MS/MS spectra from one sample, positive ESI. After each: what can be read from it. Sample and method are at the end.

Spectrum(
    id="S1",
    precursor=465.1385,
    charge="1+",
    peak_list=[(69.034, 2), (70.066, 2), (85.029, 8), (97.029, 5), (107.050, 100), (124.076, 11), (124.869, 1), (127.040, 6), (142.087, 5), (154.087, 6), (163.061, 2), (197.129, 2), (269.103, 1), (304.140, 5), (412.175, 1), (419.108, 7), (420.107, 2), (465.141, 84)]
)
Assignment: Ion C17H30KO12+, likely [M+K]+ of C17H30O12; structure open. Another ion of the same compound would help confirm this. (p = 0.82). Retention time: 110 s.
Fragment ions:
85.029 = C4H5O2+
97.029 = C5H5O2+
107.050 = C7H7O+
127.040 = C6H7O3+
465.141 = C17H30KO12+ precursor

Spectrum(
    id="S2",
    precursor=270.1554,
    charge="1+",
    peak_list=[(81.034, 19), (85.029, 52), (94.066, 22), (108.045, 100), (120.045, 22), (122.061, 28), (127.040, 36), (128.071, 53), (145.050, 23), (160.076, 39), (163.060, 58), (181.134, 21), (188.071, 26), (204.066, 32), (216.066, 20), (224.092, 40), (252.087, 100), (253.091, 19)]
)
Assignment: Tentative composition C10H24NO7+. Another ion of the same compound would help confirm this. (p = 0.83). Retention time: 110 s.
Fragment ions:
81.034 = C5H5O+
85.029 = C4H5O2+
127.040 = C6H7O3+
145.050 = C6H9O4+

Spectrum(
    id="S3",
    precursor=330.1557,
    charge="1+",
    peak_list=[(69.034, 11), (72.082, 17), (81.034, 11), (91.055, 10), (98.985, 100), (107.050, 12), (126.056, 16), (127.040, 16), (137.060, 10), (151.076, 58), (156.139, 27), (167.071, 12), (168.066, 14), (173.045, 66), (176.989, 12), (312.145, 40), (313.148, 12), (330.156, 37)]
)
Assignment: Tentative composition C15H24NO7+. (p = 0.65). Retention time: 111 s.
Fragment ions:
69.034 = C4H5O+
72.082 = C4H10N+
81.034 = C5H5O+
91.055 = C7H7+
107.050 = C7H7O+
126.056 = C6H8NO2+
127.040 = C6H7O3+
137.060 = C8H9O2+
151.076 = C9H11O2+
156.139 = C9H18NO+
167.071 = C9H11O3+
168.066 = C8H10NO3+
173.045 = C7H9O5+
330.156 = C15H24NO7+ precursor

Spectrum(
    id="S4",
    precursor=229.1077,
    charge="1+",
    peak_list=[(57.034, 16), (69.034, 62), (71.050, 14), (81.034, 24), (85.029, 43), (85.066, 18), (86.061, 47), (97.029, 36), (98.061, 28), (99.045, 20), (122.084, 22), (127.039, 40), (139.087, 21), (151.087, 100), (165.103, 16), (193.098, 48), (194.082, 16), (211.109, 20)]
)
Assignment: Tentative composition C11H17O5+. Another ion of the same compound would help confirm this. Retention time: 111 s.

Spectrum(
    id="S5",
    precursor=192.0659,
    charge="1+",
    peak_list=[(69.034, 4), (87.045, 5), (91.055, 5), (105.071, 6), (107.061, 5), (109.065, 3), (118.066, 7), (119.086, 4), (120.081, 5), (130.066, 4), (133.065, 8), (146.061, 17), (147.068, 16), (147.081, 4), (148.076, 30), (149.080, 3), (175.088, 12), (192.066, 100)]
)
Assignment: Ion C10H10NO3+, likely [M+H]+ of C10H9NO3; structure open. (p = 0.78). Retention time: 111 s.
Fragment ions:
69.034 = C4H5O+
87.045 = C4H7O2+
91.055 = C7H7+
105.071 = C8H9+ (C2HNO3 lost)
109.065 = C7H9O+ (C3HNO2 lost)
118.066 = C8H8N+ (C2H2O3 lost)
120.081 = C8H10N+ (C2O3 lost)
130.066 = C9H8N+ (CH2O3 lost)
133.065 = C9H9O+ (CHNO2 lost)
146.061 = C9H8NO+ (CH2O2 lost)
147.068 = C9H9NO+•
148.076 = C9H10NO+ (CO2 lost)
192.066 = C10H10NO3+ precursor

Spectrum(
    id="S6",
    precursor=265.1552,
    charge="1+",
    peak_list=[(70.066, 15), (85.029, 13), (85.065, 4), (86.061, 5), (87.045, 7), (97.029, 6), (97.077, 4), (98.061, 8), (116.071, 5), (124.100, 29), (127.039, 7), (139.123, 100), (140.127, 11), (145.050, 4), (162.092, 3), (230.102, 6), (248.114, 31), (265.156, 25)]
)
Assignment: Tentative composition C14H21N2O3+. Another ion of the same compound would help confirm this. (p = 0.70). Retention time: 111 s.
Fragment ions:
70.066 = C4H8N+
85.029 = C4H5O2+
86.061 = C4H8NO+
87.045 = C4H7O2+
97.029 = C5H5O2+
98.061 = C5H8NO+
116.071 = C5H10NO2+
127.039 = C6H7O3+
139.123 = C8H15N2+
265.156 = C14H21N2O3+ precursor

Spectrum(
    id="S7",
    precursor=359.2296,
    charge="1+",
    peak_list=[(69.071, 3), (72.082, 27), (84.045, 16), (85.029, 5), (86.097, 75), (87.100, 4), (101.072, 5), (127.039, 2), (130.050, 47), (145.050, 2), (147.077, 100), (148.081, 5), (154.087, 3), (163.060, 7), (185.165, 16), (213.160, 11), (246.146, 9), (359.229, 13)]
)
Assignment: Ion C16H31N4O5+, likely [M+H]+ of C16H30N4O5; structure open. (p = 0.98). Retention time: 111 s.
Chance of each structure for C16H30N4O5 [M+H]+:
Val-Leu-Gln, CC(C)CC(NC(=O)C(N)C(C)C)C(=O)NC(CCC(N)=O)C(=O)O: 21%
Val-Ile-Gln, CCC(C)C(NC(=O)C(N)C(C)C)C(=O)NC(CCC(N)=O)C(=O)O: 12%
something else: 67%
Fragment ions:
72.082 = C4H10N+
84.045 = C4H6NO+
85.029 = C4H5O2+
86.097 = C5H12N+
101.072 = C4H9N2O+
130.050 = C5H8NO3+
147.077 = C5H11N2O3+
163.060 = C6H11O5+
185.165 = C10H21N2O+
213.160 = C11H21N2O2+
246.146 = C10H20N3O4+
359.229 = C16H31N4O5+ precursor

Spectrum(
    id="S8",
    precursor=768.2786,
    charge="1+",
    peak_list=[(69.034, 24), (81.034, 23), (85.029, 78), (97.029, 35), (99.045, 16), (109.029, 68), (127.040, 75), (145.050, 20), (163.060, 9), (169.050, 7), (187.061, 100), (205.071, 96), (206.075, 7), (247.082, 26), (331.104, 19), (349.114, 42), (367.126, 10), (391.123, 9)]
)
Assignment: [M+NH4]+ of C28H46O23; a weak lead is CC(=O)OCC1OC(O)C(O)C(OC2OC(CO)C(O)C(OC3OC(CO)C(O)C(OC(C)=O)C3OC3OC(CO)C(O)C(O)C3O)C2O)C1O or something close to it. Likely class: Organooxygen compounds. (p = 0.51). Retention time: 112 s.
Fragment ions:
69.034 = C4H5O+
81.034 = C5H5O+
85.029 = C4H5O2+
97.029 = C5H5O2+
99.045 = C5H7O2+
109.029 = C6H5O2+
127.040 = C6H7O3+
145.050 = C6H9O4+
163.060 = C6H11O5+
169.050 = C8H9O4+
187.061 = C8H11O5+
205.071 = C8H13O6+
247.082 = C10H15O7+
331.104 = C14H19O9+
349.114 = C14H21O10+
367.126 = C14H23O11+

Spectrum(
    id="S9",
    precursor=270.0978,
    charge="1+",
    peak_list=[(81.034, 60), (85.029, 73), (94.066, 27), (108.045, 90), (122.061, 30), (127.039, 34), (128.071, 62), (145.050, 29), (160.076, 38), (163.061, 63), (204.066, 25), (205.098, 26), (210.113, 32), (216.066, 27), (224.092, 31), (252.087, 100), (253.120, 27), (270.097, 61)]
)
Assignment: Losses from the precursor: H2O to 252.087, CH2O2 to 224.092, C6H10O5 to 108.045, C6H8O6 to 94.066. Ranked ion formulas (unconfirmed): C12H16NO6+ 0.95. The first would be C12H15NO6 as [M+H]+. If C12H16NO6+: main product ions: 252.087 C12H14NO5+, 216.066 C12H10NO3+, 204.066 C11H10NO3+, 163.061 C6H11O5+, 160.076 C10H10NO+, 145.050 C6H9O4+, 128.071 C6H10NO2+, 127.039 C6H7O3+, 122.061 C7H8NO+, 108.045 C6H6NO+, 94.066 C6H8N+, 85.029 C4H5O2+, 81.034 C5H5O+. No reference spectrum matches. Retention time: 112 s.

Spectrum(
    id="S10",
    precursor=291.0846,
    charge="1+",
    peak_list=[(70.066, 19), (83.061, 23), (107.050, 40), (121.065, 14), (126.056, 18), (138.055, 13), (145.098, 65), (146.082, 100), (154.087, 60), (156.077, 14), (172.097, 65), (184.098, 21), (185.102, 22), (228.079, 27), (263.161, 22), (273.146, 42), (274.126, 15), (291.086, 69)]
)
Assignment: By mass alone: 172.097 C8H14NO3+, 154.087 C8H12NO2+, 146.082 C6H12NO3+, 145.098 C6H13N2O2+, 138.055 C7H8NO2+, 126.056 C6H8NO2+, 121.065 C8H9O+, 107.050 C7H7O+, 83.061 C4H7N2+. Formula: undetermined. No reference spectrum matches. Retention time: 112 s.

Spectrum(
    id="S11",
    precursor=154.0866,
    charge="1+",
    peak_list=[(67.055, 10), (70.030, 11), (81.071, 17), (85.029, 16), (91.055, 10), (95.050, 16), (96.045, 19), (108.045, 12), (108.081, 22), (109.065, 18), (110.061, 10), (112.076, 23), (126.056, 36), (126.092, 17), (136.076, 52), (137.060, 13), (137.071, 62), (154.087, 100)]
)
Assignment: The ion is C8H12NO2+. (p = 0.98). Retention time: 113 s.
Fragment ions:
67.055 = C5H7+ (C3H5NO2 lost)
70.030 = C3H4NO+ (C5H8O lost)
81.071 = C6H9+ (C2H3NO2 lost)
85.029 = C4H5O2+ (C4H7N lost)
91.055 = C7H7+ (CH5NO2 lost)
95.050 = C6H7O+ (C2H5NO lost)
96.045 = C5H6NO+ (C3H6O lost)
108.045 = C6H6NO+ (C2H6O lost)
108.081 = C7H10N+ (CH2O2 lost)
109.065 = C7H9O+ (CH3NO lost)
110.061 = C6H8NO+ (C2H4O lost)
112.076 = C6H10NO+ (C2H2O lost)
126.056 = C6H8NO2+ (C2H4 lost)
126.092 = C7H12NO+ (CO lost)
136.076 = C8H10NO+ (H2O lost)
137.060 = C8H9O2+ (NH3 lost)
154.087 = C8H12NO2+ precursor

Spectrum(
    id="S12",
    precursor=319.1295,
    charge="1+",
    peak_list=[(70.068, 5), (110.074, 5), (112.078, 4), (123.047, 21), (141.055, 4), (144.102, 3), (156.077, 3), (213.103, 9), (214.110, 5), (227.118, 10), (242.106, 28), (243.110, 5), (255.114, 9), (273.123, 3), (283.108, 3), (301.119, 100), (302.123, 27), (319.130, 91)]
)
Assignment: Ion C16H19N2O5+, likely [M+H]+ of C16H18N2O5; structure open. (p = 0.82). Retention time: 113 s.
Fragment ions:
213.103 = C13H13N2O+
242.106 = C14H14N2O2+•
255.114 = C15H15N2O2+ (CH2O2 + H2O lost)
301.119 = C16H17N2O4+ (H2O lost)
319.130 = C16H19N2O5+ precursor

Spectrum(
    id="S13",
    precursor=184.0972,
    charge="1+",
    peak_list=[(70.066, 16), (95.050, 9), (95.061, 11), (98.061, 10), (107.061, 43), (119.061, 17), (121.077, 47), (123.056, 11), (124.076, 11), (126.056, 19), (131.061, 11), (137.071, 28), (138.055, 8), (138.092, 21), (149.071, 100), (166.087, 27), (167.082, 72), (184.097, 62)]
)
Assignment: The ion is C9H14NO3+. Another ion of the same compound would help confirm this. Some main peaks are unassigned, so the spectrum may be mixed. Retention time: 113 s.

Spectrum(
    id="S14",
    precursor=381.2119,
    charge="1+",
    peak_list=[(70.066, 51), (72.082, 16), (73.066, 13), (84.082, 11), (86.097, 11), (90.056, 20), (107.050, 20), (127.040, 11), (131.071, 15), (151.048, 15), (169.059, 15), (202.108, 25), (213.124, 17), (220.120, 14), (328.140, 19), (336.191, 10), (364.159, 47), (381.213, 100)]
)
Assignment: [M+Na]+ of C16H30N4O5; a weak lead is Leu-Val-Gln, CC(C)CC(N)C(=O)NC(C(=O)NC(CCC(N)=O)C(=O)O)C(C)C or something close to it. Another ion of the same compound would help confirm this. (p = 0.50). Retention time: 114 s.
Fragment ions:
70.066 = C4H8N+
72.082 = C4H10N+
73.066 = C4H9O+
84.082 = C5H10N+
86.097 = C5H12N+
90.056 = C3H8NO2+
107.050 = C7H7O+
127.040 = C6H7O3+
131.071 = C6H11O3+
151.048 = C5H8N2NaO2+
169.059 = C5H10N2NaO3+
202.108 = C9H16NO4+
213.124 = C10H17N2O3+
220.120 = C9H18NO5+
336.191 = C15H27N3NaO4+ (CH3NO lost)
381.213 = C16H30N4NaO5+ precursor

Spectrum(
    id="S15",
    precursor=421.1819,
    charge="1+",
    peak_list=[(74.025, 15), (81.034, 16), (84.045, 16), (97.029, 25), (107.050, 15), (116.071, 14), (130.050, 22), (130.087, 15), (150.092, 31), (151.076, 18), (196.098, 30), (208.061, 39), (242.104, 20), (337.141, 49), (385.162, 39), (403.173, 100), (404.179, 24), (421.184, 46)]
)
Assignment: Losses from the precursor: H2O to 403.173, 2 H2O to 385.162. By mass alone: 150.092 C9H12NO+, 130.087 C6H12NO2+, 130.050 C5H8NO3+, 116.071 C5H10NO2+, 107.050 C7H7O+, 97.029 C5H5O2+, 84.045 C4H6NO+. Often a marker: 84.045 (glutamate or glutamine fragment); isomers are possible. Formula: undetermined. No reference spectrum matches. Retention time: 114 s.

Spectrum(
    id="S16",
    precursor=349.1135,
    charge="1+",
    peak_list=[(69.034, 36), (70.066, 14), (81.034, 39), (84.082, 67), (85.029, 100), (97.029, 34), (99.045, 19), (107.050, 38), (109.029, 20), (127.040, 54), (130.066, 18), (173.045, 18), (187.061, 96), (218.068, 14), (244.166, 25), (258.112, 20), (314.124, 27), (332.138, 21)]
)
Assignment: Losses from the precursor: C6H10O5 to 187.061. By mass alone: 173.045 C7H9O5+, 130.066 C9H8N+, 127.040 C6H7O3+, 109.029 C6H5O2+, 107.050 C7H7O+, 99.045 C5H7O2+, 97.029 C5H5O2+, 85.029 C4H5O2+, 84.082 C5H10N+, 81.034 C5H5O+, 70.066 C4H8N+. Often a marker: 130.066 (indole methylene), 84.082 (lysine or pipecolate immonium); isomers are possible. Formula: undetermined. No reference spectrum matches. Retention time: 114 s.

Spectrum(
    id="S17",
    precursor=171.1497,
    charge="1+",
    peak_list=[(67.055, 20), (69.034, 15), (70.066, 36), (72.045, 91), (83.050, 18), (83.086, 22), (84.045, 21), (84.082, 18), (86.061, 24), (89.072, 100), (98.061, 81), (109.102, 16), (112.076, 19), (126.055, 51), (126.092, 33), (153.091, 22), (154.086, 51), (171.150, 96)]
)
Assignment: Ion C9H19N2O+, likely [M+H]+ of C9H18N2O; structure open. This scan alone may not settle the call. (p = 0.78). Retention time: 115 s.
Fragment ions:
67.055 = C5H7+
69.034 = C4H5O+
70.066 = C4H8N+
72.045 = C3H6NO+ (C6H13N lost)
83.050 = C5H7O+ (C4H12N2 lost)
83.086 = C6H11+ (C3H8N2O lost)
84.045 = C4H6NO+ (C5H13N lost)
84.082 = C5H10N+ (C4H9NO lost)
86.061 = C4H8NO+ (C5H11N lost)
89.072 = C3H9N2O+ (C6H10 lost)
98.061 = C5H8NO+ (C4H11N lost)
109.102 = C8H13+ (CH6N2O lost)
112.076 = C6H10NO+ (C3H9N lost)
126.092 = C7H12NO+ (C2H7N lost)
171.150 = C9H19N2O+ precursor

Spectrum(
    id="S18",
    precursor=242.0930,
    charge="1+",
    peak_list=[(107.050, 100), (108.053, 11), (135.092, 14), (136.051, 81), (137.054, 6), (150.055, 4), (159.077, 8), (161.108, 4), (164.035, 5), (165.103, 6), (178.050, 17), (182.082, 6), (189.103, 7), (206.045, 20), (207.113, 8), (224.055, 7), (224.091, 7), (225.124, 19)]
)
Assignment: Ranked ion formulas (unconfirmed): C13H12N3O2+ 0.63. The first would be C13H11N3O2 as [M+H]+. If C13H12N3O2+: assigned ions: 150.055 C8H8NO2+, 136.051 C6H6N3O+, 107.050 C7H7O+. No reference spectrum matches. Retention time: 115 s.

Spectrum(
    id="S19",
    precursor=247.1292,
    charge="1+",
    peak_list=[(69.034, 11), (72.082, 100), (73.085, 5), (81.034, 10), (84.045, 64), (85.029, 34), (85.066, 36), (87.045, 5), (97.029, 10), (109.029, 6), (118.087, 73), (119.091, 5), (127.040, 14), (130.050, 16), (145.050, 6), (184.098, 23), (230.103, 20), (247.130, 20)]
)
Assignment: Tentatively gamma-glutamylvaline, CC(C)C(NC(=O)CCC(N)C(=O)O)C(=O)O (C10H18N2O5, [M+H]+). Likely class: Carboxylic acids and derivatives. (p = 0.67). Retention time: 115 s.
Chance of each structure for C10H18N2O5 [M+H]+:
gamma-glutamylvaline, CC(C)C(NC(=O)CCC(N)C(=O)O)C(=O)O: 67%
2-amino-5-[[(1S)-1-carboxybutyl]amino]-5-oxopentanoic acid, CCCC(NC(=O)CCC(N)C(=O)O)C(=O)O: 4%
something else: 29%
Fragment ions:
69.034 = C4H5O+
72.082 = C4H10N+
81.034 = C5H5O+
84.045 = C4H6NO+
85.029 = C4H5O2+
85.066 = C5H9O+
87.045 = C4H7O2+
97.029 = C5H5O2+
109.029 = C6H5O2+
118.087 = C5H12NO2+
127.040 = C6H7O3+
130.050 = C5H8NO3+
145.050 = C6H9O4+
184.098 = C9H14NO3+ (CH5NO2 lost)
230.103 = C10H16NO5+ (NH3 lost)
247.130 = C10H19N2O5+ precursor

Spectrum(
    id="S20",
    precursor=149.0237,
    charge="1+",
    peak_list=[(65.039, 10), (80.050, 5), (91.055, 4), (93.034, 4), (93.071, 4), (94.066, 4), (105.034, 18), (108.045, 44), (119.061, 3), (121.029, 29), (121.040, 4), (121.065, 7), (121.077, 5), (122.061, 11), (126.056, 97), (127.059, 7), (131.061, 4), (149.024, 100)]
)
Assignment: Tentative composition C8H5O3+. May be an in-source fragment. Retention time: 115 s.

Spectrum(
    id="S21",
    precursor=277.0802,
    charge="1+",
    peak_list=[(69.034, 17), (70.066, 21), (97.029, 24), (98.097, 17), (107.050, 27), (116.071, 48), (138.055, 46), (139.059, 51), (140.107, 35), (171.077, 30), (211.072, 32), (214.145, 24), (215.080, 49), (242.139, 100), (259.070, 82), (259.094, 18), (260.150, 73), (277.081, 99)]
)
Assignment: Losses from the precursor: H2O to 259.070. By mass alone: 171.077 C7H11N2O3+, 138.055 C7H8NO2+, 116.071 C5H10NO2+, 107.050 C7H7O+, 98.097 C6H12N+, 97.029 C5H5O2+, 70.066 C4H8N+. Often a marker: 70.066 (proline immonium); isomers are possible. Formula: undetermined. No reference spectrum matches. Retention time: 116 s.

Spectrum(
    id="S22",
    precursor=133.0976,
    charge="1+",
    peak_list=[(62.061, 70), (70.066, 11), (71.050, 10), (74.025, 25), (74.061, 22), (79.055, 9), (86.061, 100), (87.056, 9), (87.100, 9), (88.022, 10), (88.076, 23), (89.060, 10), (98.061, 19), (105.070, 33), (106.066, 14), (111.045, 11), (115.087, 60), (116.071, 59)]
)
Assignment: Ion C5H13N2O2+, likely [M+H]+ of C5H12N2O2; structure open. (p = 0.85). Retention time: 116 s.
Fragment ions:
62.061 = C2H8NO+ (C3H5NO lost)
70.066 = C4H8N+ (CH5NO2 lost)
71.050 = C4H7O+ (CH6N2O lost)
74.025 = C2H4NO2+ (C3H9N lost)
74.061 = C3H8NO+ (C2H5NO lost)
86.061 = C4H8NO+ (CH5NO lost)
87.056 = C3H7N2O+ (C2H6O lost)
88.076 = C4H10NO+ (CH3NO lost)
89.060 = C4H9O2+ (CH4N2 lost)
98.061 = C5H8NO+ (H2O + NH3 lost)
115.087 = C5H11N2O+ (H2O lost)
116.071 = C5H10NO2+ (NH3 lost)

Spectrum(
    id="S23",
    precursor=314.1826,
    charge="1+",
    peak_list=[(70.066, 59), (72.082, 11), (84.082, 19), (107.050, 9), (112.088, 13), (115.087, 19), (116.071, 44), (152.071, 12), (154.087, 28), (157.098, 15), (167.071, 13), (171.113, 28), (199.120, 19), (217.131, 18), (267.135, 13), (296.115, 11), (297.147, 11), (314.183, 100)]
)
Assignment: By mass alone: 157.098 C7H13N2O2+, 154.087 C8H12NO2+, 152.071 C8H10NO2+, 116.071 C5H10NO2+, 115.087 C5H11N2O+, 112.088 C5H10N3+, 107.050 C7H7O+, 84.082 C5H10N+, 72.082 C4H10N+. Often a marker: 84.082 (lysine or pipecolate immonium); isomers are possible. Formula: undetermined. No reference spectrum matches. Retention time: 116 s.

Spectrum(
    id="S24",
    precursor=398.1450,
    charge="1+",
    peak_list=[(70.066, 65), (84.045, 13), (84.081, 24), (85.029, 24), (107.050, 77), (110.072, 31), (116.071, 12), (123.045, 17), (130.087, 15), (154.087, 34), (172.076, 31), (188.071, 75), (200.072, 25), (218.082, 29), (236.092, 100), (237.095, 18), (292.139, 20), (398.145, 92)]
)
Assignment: Losses from the precursor: C6H10O5 to 236.092, C6H12O6 to 218.082. By mass alone: 154.087 C8H12NO2+, 130.087 C6H12NO2+, 123.045 C7H7O2+, 116.071 C5H10NO2+, 110.072 C5H8N3+, 107.050 C7H7O+, 85.029 C4H5O2+, 84.081 C5H10N+, 84.045 C4H6NO+. Often a marker: 110.072 (histidine immonium), 84.081 (lysine or pipecolate immonium); isomers are possible. Ranked ion formulas (unconfirmed): C12H25N5O8P+ 0.09. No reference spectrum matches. Retention time: 116 s.

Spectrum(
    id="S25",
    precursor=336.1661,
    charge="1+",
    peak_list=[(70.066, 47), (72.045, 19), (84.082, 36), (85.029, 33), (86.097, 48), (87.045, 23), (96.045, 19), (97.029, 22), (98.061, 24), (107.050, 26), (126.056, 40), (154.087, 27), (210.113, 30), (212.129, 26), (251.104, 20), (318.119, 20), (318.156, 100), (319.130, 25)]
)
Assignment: Losses from the precursor: H2O to 318.156. By mass alone: 154.087 C8H12NO2+, 126.056 C6H8NO2+, 107.050 C7H7O+, 98.061 C5H8NO+, 97.029 C5H5O2+, 96.045 C5H6NO+, 87.045 C4H7O2+, 86.097 C5H12N+, 85.029 C4H5O2+, 72.045 C3H6NO+. Often a marker: 86.097 (leucine or isoleucine immonium); isomers are possible. Formula: undetermined. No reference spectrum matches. Retention time: 117 s.

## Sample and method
Organism: Cyrtopodium glutiniferum
Instrument: Q Exactive Plus
Study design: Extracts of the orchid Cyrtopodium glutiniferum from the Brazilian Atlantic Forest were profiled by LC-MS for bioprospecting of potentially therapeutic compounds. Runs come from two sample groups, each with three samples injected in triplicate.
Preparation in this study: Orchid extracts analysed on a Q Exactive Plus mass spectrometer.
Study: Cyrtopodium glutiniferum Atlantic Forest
